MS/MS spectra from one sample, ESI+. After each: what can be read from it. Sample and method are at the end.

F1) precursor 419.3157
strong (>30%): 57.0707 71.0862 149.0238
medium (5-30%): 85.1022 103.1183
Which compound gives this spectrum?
C26H43O4+; most likely C26H42O4 as [M+H]+. No structure assigned. Class: Benzene and substituted derivatives. Confidence 0.98. Retention 3240 s. CE 30.
Chance of each structure for C26H42O4 [M+H]+: Diisononyl phthalate, CC(C)CCCCCCOC(=O)c1ccccc1C(=O)OCCCCCCC(C)C 0.30; Bis(3,5,5-trimethylhexyl) phthalate, CC(CCOC(=O)c1ccccc1C(=O)OCCC(C)CC(C)(C)C)CC(C)(C)C 0.05; bis(2,4-dimethylheptyl) benzene-1,2-dicarboxylate, CCCC(C)CC(C)COC(=O)c1ccccc1C(=O)OCC(C)CC(C)CCC 0.03; not listed 0.62
Assigned peaks: 57.0707: C4H9+; 71.0862: C5H11+; 85.1022: C6H13+; 149.0238: C8H5O3+

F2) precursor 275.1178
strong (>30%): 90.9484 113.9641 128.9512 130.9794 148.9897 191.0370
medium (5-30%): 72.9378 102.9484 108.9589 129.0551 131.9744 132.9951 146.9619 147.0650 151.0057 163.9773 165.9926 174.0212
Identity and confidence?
Probably not a sample metabolite as such: iron adduct ion, FeC11H25NO3+. Confidence 0.91. Retention 3220 s. CE 30.

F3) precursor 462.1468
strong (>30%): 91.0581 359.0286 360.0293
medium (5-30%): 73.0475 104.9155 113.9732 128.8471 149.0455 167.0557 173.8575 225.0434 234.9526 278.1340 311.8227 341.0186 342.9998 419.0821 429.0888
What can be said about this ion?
Likely siloxane background ion. Confidence 0.95. Retention 3238 s. CE 30.

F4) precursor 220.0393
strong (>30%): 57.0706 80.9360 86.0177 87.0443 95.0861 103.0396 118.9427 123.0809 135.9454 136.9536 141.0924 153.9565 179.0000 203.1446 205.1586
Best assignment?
Probably not a sample metabolite as such: iron adduct ion, FeC7H16O4+. Confidence 0.63. Retention 3230 s. CE 30.

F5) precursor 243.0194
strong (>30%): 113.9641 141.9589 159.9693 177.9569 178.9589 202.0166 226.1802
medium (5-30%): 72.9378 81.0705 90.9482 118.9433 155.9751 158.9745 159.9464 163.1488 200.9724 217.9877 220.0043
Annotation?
Likely inorganic or metal-containing ion. Confidence 0.80. Retention 3246 s. CE 30.

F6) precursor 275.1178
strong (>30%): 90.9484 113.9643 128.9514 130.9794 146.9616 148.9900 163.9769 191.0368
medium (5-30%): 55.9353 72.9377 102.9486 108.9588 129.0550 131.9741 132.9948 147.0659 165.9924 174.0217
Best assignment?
Probably not a sample metabolite as such: iron adduct ion, FeC11H25NO3+. Confidence 0.91. Retention 3238 s. CE 30.

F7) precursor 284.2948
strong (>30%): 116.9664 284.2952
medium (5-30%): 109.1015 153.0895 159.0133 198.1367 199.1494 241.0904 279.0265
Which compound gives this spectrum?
Tentative composition C18H38NO+. Retention 3220 s. CE 30.

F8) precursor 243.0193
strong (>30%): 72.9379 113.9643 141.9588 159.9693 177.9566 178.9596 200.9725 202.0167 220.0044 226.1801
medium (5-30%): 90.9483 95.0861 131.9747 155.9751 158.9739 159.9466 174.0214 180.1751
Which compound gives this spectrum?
Likely inorganic or metal-containing ion. Confidence 0.80. Retention 3228 s. CE 30.

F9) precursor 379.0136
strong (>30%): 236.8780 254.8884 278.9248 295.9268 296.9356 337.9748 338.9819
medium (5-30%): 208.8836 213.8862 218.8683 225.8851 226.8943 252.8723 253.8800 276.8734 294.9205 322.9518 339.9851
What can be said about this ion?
Likely inorganic or metal-containing ion. Confidence 0.80. Retention 3244 s. CE 30.

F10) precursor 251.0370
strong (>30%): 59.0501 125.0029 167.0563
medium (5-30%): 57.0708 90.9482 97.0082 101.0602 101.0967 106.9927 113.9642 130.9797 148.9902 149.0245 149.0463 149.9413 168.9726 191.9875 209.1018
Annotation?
Not annotated. The spectrum may be mixed. Retention 3248 s. CE 30.

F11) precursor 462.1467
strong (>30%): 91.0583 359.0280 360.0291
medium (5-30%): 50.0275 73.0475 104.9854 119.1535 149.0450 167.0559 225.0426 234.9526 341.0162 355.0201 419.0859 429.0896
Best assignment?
Likely siloxane background ion. Confidence 0.95. Retention 3220 s. CE 30.

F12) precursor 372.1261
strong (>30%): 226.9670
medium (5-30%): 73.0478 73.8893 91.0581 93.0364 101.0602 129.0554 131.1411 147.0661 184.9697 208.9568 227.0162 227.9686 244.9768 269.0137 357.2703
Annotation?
No confident match or formula. Retention 3236 s. CE 30.

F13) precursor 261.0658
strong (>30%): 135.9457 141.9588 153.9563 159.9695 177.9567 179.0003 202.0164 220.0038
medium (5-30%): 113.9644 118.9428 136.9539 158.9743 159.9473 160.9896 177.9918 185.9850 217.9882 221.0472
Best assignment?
Probably not a sample metabolite as such: iron adduct ion, FeC9H19NO4+. Confidence 0.83. Retention 3224 s. CE 30.

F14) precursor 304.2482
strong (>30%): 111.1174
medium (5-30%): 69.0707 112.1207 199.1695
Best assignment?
[M+NH4]+ of C16H30O4, probably 2,2,4-Trimethyl-1,3-pentadienol diisobutyrate, CC(C)C(=O)OCC(C)(C)C(OC(=O)C(C)C)C(C)C. Class: Carboxylic acids and derivatives. Confidence 0.87. Retention 3220 s. CE 30.
Chance of each structure for C16H30O4 [M+NH4]+: 2,2,4-Trimethyl-1,3-pentadienol diisobutyrate, CC(C)C(=O)OCC(C)(C)C(OC(=O)C(C)C)C(C)C 0.87; (3-butanoyloxy-2,2,4-trimethylpentyl) butanoate, CCCC(=O)OCC(C)(C)C(OC(=O)CCC)C(C)C 0.04; not listed 0.09
Assigned peaks: 69.0707: C5H9+; 111.1174: C8H15+; 199.1695: C12H23O2+

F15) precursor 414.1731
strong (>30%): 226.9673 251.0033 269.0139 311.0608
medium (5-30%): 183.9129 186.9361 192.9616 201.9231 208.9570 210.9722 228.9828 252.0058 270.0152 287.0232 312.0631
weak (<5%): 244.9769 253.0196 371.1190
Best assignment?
Probably not a sample metabolite as such: iron adduct ion, FeC16H38O6S+. Confidence 0.77. Retention 3242 s. CE 30.

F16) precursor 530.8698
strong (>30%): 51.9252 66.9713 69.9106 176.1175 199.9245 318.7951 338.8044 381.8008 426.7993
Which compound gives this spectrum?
Likely inorganic or metal-containing ion. Confidence 0.65. Retention 3247 s. CE 30.

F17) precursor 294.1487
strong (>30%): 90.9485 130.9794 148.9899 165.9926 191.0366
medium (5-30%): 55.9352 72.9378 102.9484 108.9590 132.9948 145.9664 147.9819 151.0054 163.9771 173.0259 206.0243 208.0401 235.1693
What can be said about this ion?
Probably not a sample metabolite as such: iron adduct ion, FeC12H30O4+. Confidence 0.83. Retention 3226 s. CE 30.

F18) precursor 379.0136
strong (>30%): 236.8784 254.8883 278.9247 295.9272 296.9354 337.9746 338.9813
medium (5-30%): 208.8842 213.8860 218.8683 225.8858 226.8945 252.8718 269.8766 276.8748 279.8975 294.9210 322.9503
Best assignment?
Likely inorganic or metal-containing ion. Confidence 0.80. Retention 3226 s. CE 30.

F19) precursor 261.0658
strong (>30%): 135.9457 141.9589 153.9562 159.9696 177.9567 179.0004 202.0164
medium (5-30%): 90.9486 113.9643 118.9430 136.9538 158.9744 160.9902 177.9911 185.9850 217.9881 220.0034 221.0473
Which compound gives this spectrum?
Probably not a sample metabolite as such: iron adduct ion, FeC9H19NO4+. Confidence 0.83. Retention 3242 s. CE 30.

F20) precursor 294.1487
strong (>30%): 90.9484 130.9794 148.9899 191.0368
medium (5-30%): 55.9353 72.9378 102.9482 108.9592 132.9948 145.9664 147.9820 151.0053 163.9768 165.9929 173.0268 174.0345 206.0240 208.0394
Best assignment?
Probably not a sample metabolite as such: iron adduct ion, FeC12H30O4+. Confidence 0.83. Retention 3244 s. CE 30.

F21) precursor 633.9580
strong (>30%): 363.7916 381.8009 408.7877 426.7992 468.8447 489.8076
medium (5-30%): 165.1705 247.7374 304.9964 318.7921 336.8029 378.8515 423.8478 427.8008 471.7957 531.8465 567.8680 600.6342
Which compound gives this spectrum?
Likely inorganic or metal-containing ion. Confidence 0.80. Retention 3224 s. CE 30.

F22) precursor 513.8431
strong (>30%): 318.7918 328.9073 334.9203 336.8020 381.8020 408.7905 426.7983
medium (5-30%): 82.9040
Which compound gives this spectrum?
Likely inorganic or metal-containing ion. Confidence 0.80. Retention 3253 s. CE 30.

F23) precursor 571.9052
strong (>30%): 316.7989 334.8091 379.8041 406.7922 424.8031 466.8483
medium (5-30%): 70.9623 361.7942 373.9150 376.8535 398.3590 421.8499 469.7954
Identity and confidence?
Likely inorganic or metal-containing ion. Confidence 0.80. Retention 3222 s. CE 30.

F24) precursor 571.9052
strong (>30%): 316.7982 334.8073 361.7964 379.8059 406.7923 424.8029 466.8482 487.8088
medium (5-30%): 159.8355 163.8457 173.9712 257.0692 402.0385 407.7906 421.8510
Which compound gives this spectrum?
Likely inorganic or metal-containing ion. Confidence 0.80. Retention 3240 s. CE 30.

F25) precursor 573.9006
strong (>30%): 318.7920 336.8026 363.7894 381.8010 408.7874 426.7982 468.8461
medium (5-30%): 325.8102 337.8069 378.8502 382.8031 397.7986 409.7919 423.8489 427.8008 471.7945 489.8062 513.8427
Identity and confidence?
Likely inorganic or metal-containing ion. Confidence 0.80. Retention 3233 s. CE 30.

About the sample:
Study organism: Reticulitermes speratus
Instrument: Q Exactive
Run details: organism: Reticulitermes speratus; sex: female; isolate: SQMC_MT552; tissue: Secondary queen midgut content
Accession: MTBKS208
